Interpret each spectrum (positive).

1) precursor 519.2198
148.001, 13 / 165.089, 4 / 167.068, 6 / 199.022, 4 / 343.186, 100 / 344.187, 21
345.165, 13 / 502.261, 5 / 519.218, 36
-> Precursor loses C6H8O6 to 343.186. Main product ions: 199.022 C8H7O6+, 167.068 C9H11O3+, 165.089 C10H13O2+. C25H36NaO10+; most likely C25H36O10 as [M+Na]+. No structure assigned. Estimated probability 0.77. tR 4.7 min.
Possible structures for C25H36O10 [M+Na]+ (probability): alpha-CMBHC glucuronide, Cc1c(C)c2c(c(C)c1OC1OC(C(=O)O)C(O)C(O)C1O)CCC(C)(CCCC(C)C(=O)O)O2 (8%); Atractyligenin 2-glucuronide, C=C1C2CCC3C4(C)CC(OC5OC(C(=O)O)C(O)C(O)C5O)CC(C(=O)O)C4CCC3(C2)C1O (5%); none of these (87%)

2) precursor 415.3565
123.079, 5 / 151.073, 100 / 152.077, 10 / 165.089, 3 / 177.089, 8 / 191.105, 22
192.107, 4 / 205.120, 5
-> Assigned ions: 191.105 C12H15O2+, 177.089 C11H13O2+, 151.073 C9H11O2+. C28H47O2+; most likely C28H46O2 as [M+H]+. No structure assigned. Estimated probability 0.70. tR 7.2 min.
Possible structures for C28H46O2 [M+H]+ (probability): CC(C)=CCCC(C)CCCC(C)CCCC1(C)CCc2cc(O)c(C)c(C)c2O1 (15%); CC(C)=CCCC(C)CCCC(C)CCCC1(C)CCc2c(C)c(O)cc(C)c2O1 (13%); none of these (72%)

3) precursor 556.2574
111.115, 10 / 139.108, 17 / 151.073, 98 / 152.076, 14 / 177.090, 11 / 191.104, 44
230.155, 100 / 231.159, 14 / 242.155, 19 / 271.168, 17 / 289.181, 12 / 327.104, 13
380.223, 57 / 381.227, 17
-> Precursor loses C6H8O6 to 380.223. Fragments: 327.104 C15H19O8+, 289.181 C15H29O3S+, 242.155 C13H24NOS+, 230.155 C12H24NOS+, 191.104 C12H15O2+, 151.073 C9H11O2+. C27H42NO9S+; most likely C27H41NO9S as [M+H]+. No structure assigned. Estimated probability 0.89. tR 4.7 min.
Possible structures for C27H41NO9S [M+H]+ (probability): CSCCNC(=O)C(C)CCCC1(C)CCc2cc(OC3OC(C(=O)O)C(O)C(O)C3O)c(C)c(C)c2O1 (in silico) (17%); none of these (83%)

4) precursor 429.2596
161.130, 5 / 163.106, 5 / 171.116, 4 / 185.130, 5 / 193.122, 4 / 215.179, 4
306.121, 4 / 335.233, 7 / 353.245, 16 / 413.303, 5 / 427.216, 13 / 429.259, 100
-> Tentatively 7-Ketodeoxycholic acid, CC(CCC(=O)O)C1CCC2C3C(=O)CC4CC(O)CCC4(C)C3CC(O)C12C (C24H38O5, [M+Na]+). A better scan would help confirm this. Estimated probability 0.60. tR 4.9 min.
Possible structures for C24H38O5 [M+Na]+ (probability): 7-Ketodeoxycholic acid, CC(CCC(=O)O)C1CCC2C3C(=O)CC4CC(O)CCC4(C)C3CC(O)C12C (60%); CC(CCC(=O)O)C1CCC2C3C(O)CC4CC(O)CCC4(C)C3C(=O)CC12C (10%); CC(CCC(=O)O)C1CC(=O)C2C3CCC4CC(O)CCC4(C)C3CC(O)C12C (5%); 6beta,12alpha-Dihydroxy-3-oxo-5beta-cholan-24-oic Acid, CC(CCC(=O)O)C1CCC2C3CC(O)C4CC(=O)CCC4(C)C3CC(O)C12C (4%); CC(CCC(=O)O)C1CCC2C3C(O)C(=O)C4CC(O)CCC4(C)C3CCC12C (4%); none of these (17%)

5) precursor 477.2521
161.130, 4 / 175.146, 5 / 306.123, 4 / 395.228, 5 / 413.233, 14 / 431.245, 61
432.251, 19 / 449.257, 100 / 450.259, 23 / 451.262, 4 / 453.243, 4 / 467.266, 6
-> Precursor loses CH2O2 to 431.245. Ranked ion formulas (unconfirmed): C32H33N2O2+ 0.75. Top candidate: [M+H]+ of C32H32N2O2. If C32H33N2O2+: fragment formulas: 449.257 C31H33N2O+, 431.245 C31H31N2+, 175.146 C13H19+. tR 5.4 min.

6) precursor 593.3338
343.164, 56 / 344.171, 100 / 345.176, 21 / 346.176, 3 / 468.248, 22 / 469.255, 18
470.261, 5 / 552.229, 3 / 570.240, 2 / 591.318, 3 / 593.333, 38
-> Fragment formulas: 469.255 C28H37O6+, 344.171 C22H22N3O+. C33H45N4O6+; most likely C33H44N4O6 as [M+H]+. No structure assigned. Likely class: Tetrapyrroles and derivatives. Estimated probability 0.73. tR 4.1 min.
Possible structures for C33H44N4O6 [M+H]+ (probability): CCC1=C(C)C(Cc2[nH]c(C=C3N=C(CC4NC(=O)C(C)C4CC)C(C)=C3CCC(=O)O)c(CCC(=O)O)c2C)NC1=O (in silico) (16%); none of these (84%)

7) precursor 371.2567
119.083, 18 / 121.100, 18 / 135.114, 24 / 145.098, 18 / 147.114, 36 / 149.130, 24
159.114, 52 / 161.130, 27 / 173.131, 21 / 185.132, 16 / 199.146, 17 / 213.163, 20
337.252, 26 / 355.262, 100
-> Assigned ions: 213.163 C16H21+, 173.131 C13H17+, 161.130 C12H17+, 159.114 C12H15+, 149.130 C11H17+, 135.114 C10H15+. Ion formula C24H35O3+; adduct and structure open. May be an in-source fragment. Estimated probability 1.00. tR 4.9 min.

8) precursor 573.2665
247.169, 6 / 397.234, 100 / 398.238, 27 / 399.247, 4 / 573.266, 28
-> Precursor loses C6H8O6 to 397.234. Ion formula probably C29H42NaO10+. Estimated probability 0.81. tR 5.6 min.

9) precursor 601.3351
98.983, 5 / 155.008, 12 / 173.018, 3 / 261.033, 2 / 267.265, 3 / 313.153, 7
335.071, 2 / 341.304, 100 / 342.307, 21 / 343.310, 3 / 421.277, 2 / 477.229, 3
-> Probably LPI 18:0, C27H53O12P, as [M+H]+. Estimated probability 0.77. tR 7.0 min.

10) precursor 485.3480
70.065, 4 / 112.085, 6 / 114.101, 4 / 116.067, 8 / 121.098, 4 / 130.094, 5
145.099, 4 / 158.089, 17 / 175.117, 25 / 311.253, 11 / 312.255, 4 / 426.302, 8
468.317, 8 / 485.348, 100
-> Precursor loses NH3 to 468.317. Fragment formulas: 468.317 C28H42N3O3+, 311.253 C19H35O3+, 175.117 C6H15N4O2+. C28H45N4O3+; most likely C28H44N4O3 as [M+H]+. No structure assigned. Estimated probability 0.83. tR 6.2 min.

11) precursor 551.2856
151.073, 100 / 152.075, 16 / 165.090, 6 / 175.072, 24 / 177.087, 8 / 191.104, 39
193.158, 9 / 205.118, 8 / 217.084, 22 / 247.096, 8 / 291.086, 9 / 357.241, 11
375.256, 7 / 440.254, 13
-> Ion formula probably C29H43O10+. Another ion of the same compound would help confirm this. Estimated probability 0.79. tR 5.6 min.

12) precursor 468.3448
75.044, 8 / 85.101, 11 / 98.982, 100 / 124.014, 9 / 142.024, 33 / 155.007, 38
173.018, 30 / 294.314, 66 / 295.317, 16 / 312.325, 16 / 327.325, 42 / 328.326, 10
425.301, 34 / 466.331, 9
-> Precursor loses C2H8NO4P to 327.325. Fragments: 327.325 C21H43O2+, 294.314 C20H40N+, 98.982 H4O4P+. Probably LPE O-18:0, C23H50NO6P, as [M+H]+. Estimated probability 0.82. tR 7.2 min.

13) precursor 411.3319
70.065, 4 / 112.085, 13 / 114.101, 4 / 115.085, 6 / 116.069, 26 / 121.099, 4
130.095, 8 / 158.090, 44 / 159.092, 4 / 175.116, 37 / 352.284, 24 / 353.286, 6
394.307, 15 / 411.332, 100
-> C22H43N4O3+; most likely C22H42N4O3 as [M+H]+. No structure assigned. Likely class: Carboxylic acids and derivatives. A better scan would help confirm this. Estimated probability 0.89. tR 5.9 min.

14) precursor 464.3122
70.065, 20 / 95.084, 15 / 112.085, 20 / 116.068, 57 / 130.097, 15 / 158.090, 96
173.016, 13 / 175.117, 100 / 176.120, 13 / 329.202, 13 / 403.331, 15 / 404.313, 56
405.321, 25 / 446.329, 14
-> Ion formula C23H47NO6P+; adduct and structure open. A better scan would help confirm this. tR 6.4 min.

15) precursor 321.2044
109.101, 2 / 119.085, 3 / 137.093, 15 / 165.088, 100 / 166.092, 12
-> Peaks explained: 165.088 C10H13O2+, 137.093 C9H13O+. Tentatively 5'-Carboxy-alpha-chromanol, Cc1c(C)c2c(c(C)c1O)CCC(C)(CCCC(C)C(=O)O)O2 (C19H28O4, [M+H]+). Estimated probability 0.62. tR 4.7 min.
Possible structures for C19H28O4 [M+H]+ (probability): 5'-Carboxy-alpha-chromanol, Cc1c(C)c2c(c(C)c1O)CCC(C)(CCCC(C)C(=O)O)O2 (62%); Cc1c(C)c2c(c(C)c1O)CCC(C)(CCC(=O)OC(C)C)O2 (5%); none of these (33%)

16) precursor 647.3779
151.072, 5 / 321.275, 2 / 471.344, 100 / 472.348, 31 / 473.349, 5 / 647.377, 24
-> Precursor loses C6H8O6 to 471.344. C34H56NaO10+; most likely C34H56O10 as [M+Na]+. No structure assigned. Estimated probability 0.87. tR 6.4 min.

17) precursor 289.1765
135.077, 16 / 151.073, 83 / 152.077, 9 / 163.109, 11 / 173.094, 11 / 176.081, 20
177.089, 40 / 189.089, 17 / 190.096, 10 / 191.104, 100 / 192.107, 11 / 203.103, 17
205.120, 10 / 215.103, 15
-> Peaks explained: 191.104 C12H15O2+, 177.089 C11H13O2+, 151.073 C9H11O2+. C18H25O3+; most likely C18H24O3 as [M+H]+. No structure assigned. Estimated probability 0.87. tR 4.5 min.

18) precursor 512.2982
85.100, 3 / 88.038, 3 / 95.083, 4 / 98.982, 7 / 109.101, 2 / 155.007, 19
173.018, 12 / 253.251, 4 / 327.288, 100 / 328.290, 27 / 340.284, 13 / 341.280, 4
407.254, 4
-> Peaks explained: 340.284 C20H38NO3+, 327.288 C20H39O3+, 173.018 C3H10O6P+, 98.982 H4O4P+. Probably LPS 17:0, C23H46NO9P, as [M+H]+. Estimated probability 0.80. tR 6.7 min.

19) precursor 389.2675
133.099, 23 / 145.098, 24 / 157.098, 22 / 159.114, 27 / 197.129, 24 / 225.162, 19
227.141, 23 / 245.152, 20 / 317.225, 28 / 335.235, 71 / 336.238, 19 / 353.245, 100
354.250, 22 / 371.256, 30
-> Precursor loses H2O to 371.256, 2 H2O to 353.245, 3 H2O to 335.235. Peaks explained: 371.256 C24H35O3+, 353.245 C24H33O2+, 335.235 C24H31O+, 317.225 C24H29+. Likely 7-Ketodeoxycholic acid, CC(CCC(=O)O)C1CCC2C3C(=O)CC4CC(O)CCC4(C)C3CC(O)C12C (C24H38O5, [M+H-H2O]+). Estimated probability 0.74. tR 4.9 min.
Possible structures (probability): 7-Ketodeoxycholic acid, CC(CCC(=O)O)C1CCC2C3C(=O)CC4CC(O)CCC4(C)C3CC(O)C12C as [M+H-H2O]+ (74%); 9(11),(5beta)-Cholenic acid-3alpha-ol-12-one, CC(CCC(=O)O)C1CCC2C3CCC4CC(O)CCC4(C)C3=CC(=O)C12C as [M+H]+ (4%); none of these (22%)

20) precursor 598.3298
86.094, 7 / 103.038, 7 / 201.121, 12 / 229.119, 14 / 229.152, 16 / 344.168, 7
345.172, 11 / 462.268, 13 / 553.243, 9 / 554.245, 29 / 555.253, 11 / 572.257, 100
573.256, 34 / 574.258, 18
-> Small ions: 103.038 C4H7O3+, 86.094 C5H12N+. tR 4.1 min.

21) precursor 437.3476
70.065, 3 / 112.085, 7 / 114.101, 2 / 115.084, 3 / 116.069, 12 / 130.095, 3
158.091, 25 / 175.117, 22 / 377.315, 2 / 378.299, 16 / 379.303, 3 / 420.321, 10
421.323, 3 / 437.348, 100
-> Peaks explained: 175.117 C6H15N4O2+, 158.091 C6H12N3O2+. Probably FA 18:2 amide of arginine, C24H44N4O3, as [M+H]+. Estimated probability 0.75. tR 6.1 min.

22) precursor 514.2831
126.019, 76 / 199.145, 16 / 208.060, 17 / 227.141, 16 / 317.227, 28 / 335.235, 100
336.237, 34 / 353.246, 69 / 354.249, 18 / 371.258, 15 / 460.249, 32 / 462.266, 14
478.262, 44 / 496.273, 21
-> Precursor loses 3 H2O to 460.249. Fragments: 460.249 C26H38NO4S+, 371.258 C21H39O3S+, 227.141 C16H19O+, 208.060 C7H14NO4S+, 199.145 C15H19+, 126.019 C2H8NO3S+. Tentatively 7-oxo-taurodeoxycholate, CC(CCC(=O)NCCS(=O)(=O)O)C1CCC2C3C(=O)CC4CC(O)CCC4(C)C3CC(O)C12C (C26H43NO7S, [M+H]+). Likely class: Steroids and steroid derivatives. Estimated probability 0.69. tR 4.1 min.
Possible structures for C26H43NO7S [M+H]+ (probability): 7-oxo-taurodeoxycholate, CC(CCC(=O)NCCS(=O)(=O)O)C1CCC2C3C(=O)CC4CC(O)CCC4(C)C3CC(O)C12C (69%); none of these (31%)

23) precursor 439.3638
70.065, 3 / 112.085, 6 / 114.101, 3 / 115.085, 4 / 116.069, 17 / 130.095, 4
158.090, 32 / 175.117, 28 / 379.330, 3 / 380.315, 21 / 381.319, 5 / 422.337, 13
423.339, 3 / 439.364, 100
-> Fragments: 380.315 C23H42NO3+, 175.117 C6H15N4O2+, 158.090 C6H12N3O2+, 116.069 C5H10NO2+. A weak lead: FA 18:1 amide of arginine, C24H46N4O3, [M+H]+. Estimated probability 0.51. tR 6.5 min.

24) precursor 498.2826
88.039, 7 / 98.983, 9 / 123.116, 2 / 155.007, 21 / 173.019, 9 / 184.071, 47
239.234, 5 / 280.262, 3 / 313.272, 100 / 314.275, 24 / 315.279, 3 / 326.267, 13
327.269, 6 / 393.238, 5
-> A weak lead: LPS 16:0, C22H44NO9P, [M+H]+. Estimated probability 0.69. tR 6.4 min.

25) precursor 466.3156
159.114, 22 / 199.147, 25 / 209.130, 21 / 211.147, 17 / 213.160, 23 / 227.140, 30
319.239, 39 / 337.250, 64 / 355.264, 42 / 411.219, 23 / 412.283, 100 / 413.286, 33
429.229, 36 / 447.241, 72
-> Precursor loses 3 H2O to 412.283. Fragments: 412.283 C26H38NO3+, 337.250 C24H33O+, 319.239 C24H31+, 227.140 C16H19O+, 213.160 C16H21+, 199.147 C15H19+. Likely glycocholic acid, CC(CCC(=O)NCC(=O)O)C1CCC2C3C(O)CC4CC(O)CCC4(C)C3CC(O)C12C (C26H43NO6, [M+H]+). Estimated probability 0.84. tR 4.8 min.
Possible structures for C26H43NO6 [M+H]+ (probability): glycocholic acid, CC(CCC(=O)NCC(=O)O)C1CCC2C3C(O)CC4CC(O)CCC4(C)C3CC(O)C12C (84%); none of these (16%)

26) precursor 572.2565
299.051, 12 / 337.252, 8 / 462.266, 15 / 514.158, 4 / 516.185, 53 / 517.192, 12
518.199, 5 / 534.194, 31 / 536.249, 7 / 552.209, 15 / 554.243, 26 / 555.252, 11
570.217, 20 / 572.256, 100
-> Precursor loses H2O to 554.243. Ranked ion formulas (unconfirmed): C33H38N3O4S+ 0.12. tR 4.4 min.

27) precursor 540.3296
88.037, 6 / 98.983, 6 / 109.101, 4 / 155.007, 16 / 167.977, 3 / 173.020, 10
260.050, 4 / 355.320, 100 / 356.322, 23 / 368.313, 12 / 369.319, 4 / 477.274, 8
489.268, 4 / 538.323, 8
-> Main product ions: 368.313 C22H42NO3+, 155.007 C3H8O5P+, 88.037 C3H6NO2+. Ion formula C25H51NO9P+; adduct and structure open. tR 7.3 min.

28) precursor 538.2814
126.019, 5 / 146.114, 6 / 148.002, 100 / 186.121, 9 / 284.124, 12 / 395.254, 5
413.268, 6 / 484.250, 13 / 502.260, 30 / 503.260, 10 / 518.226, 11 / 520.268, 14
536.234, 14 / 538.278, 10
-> Precursor loses H2O to 520.268. C26H45NNaO7S+; most likely C26H45NO7S as [M+Na]+. No structure assigned. Estimated probability 0.97. tR 4.0 min.
Possible structures for C26H45NO7S [M+Na]+ (probability): taurohyocholic acid, CC(CCC(=O)NCCS(=O)(=O)O)C1CCC2C3C(O)C(O)C4CC(O)CCC4(C)C3CCC12C (30%); CC(CCC(=O)NCCS(=O)(=O)O)C1CCC2C3C(O)CC4CC(O)CCC4(C)C3C(O)CC12C (4%); CC(CCC(=O)NCCS(=O)(=O)O)C1CCC2C3CC(O)C4CC(O)CCC4(C)C3CC(O)C12C (4%); none of these (62%)

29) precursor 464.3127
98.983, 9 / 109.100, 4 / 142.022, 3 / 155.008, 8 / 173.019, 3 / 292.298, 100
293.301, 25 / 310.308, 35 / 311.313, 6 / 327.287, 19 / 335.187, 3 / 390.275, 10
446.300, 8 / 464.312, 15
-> Assigned ions: 327.287 C20H39O3+, 310.308 C20H40NO+, 292.298 C20H38N+. A weak lead: LPE O-18:2, C23H46NO6P, [M+H]+. Estimated probability 0.55. tR 6.8 min.

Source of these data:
Organism: Mus musculus
Mass spectrometer: impact
Study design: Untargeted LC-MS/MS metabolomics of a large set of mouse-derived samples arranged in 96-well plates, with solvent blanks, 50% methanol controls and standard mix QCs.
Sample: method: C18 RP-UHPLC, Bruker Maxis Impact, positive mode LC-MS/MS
